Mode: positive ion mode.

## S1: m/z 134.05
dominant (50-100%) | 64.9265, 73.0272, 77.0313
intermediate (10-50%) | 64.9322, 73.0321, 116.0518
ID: Likely inorganic or metal-containing ion. A better scan would help confirm this. Retention time: 13.2 min.

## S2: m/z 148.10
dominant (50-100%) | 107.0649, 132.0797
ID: Likely inorganic or metal-containing ion. A better scan would help confirm this. Retention time: 13.2 min.

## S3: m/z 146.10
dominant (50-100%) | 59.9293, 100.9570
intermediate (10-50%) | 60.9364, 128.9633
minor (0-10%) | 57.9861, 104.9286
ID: Likely inorganic or metal-containing ion. Retention time: 13.2 min.

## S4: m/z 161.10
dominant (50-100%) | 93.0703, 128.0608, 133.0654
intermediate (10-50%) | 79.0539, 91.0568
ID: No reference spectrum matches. Formula: undetermined. Retention time: 13.2 min.

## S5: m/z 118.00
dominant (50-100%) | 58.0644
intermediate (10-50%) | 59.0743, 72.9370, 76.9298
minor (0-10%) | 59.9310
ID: Likely inorganic or metal-containing ion. A better scan would help confirm this. Retention time: 13.2 min.

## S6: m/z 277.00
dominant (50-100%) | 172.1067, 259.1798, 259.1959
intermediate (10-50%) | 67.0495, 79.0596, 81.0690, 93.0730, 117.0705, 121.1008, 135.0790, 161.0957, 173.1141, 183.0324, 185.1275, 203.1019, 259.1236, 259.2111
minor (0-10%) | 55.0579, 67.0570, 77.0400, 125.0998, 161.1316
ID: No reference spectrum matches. Formula: undetermined. Retention time: 13.2 min.

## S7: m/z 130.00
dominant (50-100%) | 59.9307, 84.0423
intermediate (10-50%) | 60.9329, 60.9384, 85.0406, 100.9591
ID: Likely inorganic or metal-containing ion. Retention time: 13.2 min.

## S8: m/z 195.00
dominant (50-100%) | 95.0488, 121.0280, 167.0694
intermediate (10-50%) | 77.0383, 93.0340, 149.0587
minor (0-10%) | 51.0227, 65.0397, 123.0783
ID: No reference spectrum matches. Formula: undetermined. Low-mass fragments fit 121.0280 C7H5O2+. Retention time: 13.2 min.

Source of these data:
Species: Mus musculus
Instrument: ABI Sciex 5600 TripleTOF
Sample: treatment: none (chow diet); genotype: Ahr knockout (Ahr-/-); material: serum; chromatography: Reversed phase; ACQUITY UPLC BEH C18 (100 x 2.1mm,1.7um)
Title: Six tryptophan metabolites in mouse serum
